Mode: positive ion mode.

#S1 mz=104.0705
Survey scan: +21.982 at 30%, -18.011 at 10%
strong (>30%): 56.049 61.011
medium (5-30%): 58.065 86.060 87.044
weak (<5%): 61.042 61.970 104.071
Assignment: Ion C4H10NO2+, likely [M+H]+ of C4H9NO2; structure open. Much of the strong signal is not assigned to this ion. RT = 492 s Collision energy 50.

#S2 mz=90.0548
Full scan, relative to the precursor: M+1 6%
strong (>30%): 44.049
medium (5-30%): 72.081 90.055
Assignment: Precursor loses CH2O2 to 44.049. Tentatively Alanine, CC(N)C(=O)O (C3H7NO2, [M+H]+). RT = 492 s Collision energy 50.
Ranked candidates for C3H7NO2 [M+H]+: Alanine, CC(N)C(=O)O (51%); Sarcosine, CNCC(=O)O (13%); other (36%)

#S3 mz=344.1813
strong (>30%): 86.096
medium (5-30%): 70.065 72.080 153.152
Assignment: [M+H]+ of C15H25N3O6; a weak lead is Pro-Val-Glu, CC(C)C(NC(=O)C1CCCN1)C(=O)NC(CCC(=O)O)C(=O)O or something close to it. A better scan would help confirm this. The spectrum may be mixed. RT = 493 s Collision energy 50.
Ranked candidates for C15H25N3O6 [M+H]+: Pro-Val-Glu, CC(C)C(NC(=O)C1CCCN1)C(=O)NC(CCC(=O)O)C(=O)O (69%); other (31%)

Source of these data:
Organism or sample type: Escherichia coli
Mass spectrometer: Thermo Orbitrap Exploris 240
Time: 2 h
Dose: 4x MIC
Strain: clinical isolate
Material: culture supernatant
Study: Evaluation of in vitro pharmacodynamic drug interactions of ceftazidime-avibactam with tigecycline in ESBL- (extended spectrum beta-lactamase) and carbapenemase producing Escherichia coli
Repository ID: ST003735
